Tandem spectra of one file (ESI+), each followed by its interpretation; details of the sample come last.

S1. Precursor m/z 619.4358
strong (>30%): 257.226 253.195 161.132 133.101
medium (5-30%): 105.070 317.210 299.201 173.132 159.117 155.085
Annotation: Peaks explained: 257.226 C19H29+, 253.195 C19H25+. Tentative composition C40H59O5+. Confidence 0.74. tR 8.8 min.

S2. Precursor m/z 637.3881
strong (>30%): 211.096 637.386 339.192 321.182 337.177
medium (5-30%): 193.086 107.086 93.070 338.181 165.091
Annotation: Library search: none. No confident formula. By mass alone: 107.086 C8H11+, 93.070 C7H9+. tR 8.8 min.

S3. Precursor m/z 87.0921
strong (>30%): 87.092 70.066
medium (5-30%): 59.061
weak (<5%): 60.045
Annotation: Fragments: 70.066 C4H8N+, 59.061 C2H7N2+. [M+H]+ of C4H10N2; best candidate, uncertain: Piperazine, C1CNCCN1. Confidence 0.69. tR 8.9 min.
Ranked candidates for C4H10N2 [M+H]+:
Piperazine, C1CNCCN1 (0.69)
pyrrolidin-3-amine, NC1CCNC1 (0.04)
other (0.27)

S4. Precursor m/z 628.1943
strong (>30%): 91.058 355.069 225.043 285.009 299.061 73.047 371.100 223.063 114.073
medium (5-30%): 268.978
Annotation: Reads as siloxane background ion. Confidence 0.95. tR 8.9 min.

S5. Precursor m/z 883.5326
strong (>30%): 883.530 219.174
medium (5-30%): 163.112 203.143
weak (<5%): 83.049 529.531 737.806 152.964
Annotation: Tentative composition C52H76NaO10+. This ion alone may not settle the call. Confidence 0.72. tR 8.9 min.

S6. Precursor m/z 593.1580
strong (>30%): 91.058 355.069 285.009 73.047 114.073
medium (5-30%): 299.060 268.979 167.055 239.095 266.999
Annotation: Reads as siloxane background ion. Confidence 0.95. tR 8.9 min.

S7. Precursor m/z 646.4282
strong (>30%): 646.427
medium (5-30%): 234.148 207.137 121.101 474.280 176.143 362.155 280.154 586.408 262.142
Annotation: Tentative composition C35H61NNaO8+. This scan alone may not settle the call. Confidence 0.71. tR 9.0 min.

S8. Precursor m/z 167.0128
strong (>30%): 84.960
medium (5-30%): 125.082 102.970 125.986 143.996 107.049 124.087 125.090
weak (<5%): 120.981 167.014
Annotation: Reads as inorganic or metal-containing ion. Confidence 0.80. tR 9.0 min.

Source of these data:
MS platform: Q Exactive Plus
Study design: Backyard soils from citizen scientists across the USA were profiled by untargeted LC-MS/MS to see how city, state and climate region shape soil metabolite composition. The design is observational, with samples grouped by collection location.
Setting: city: Oklahoma City
Material: backyard soil
State: OK
Extract: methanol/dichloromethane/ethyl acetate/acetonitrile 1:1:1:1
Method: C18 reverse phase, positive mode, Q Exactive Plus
Data set: Universtiy of Oklahoma USA soils 2019
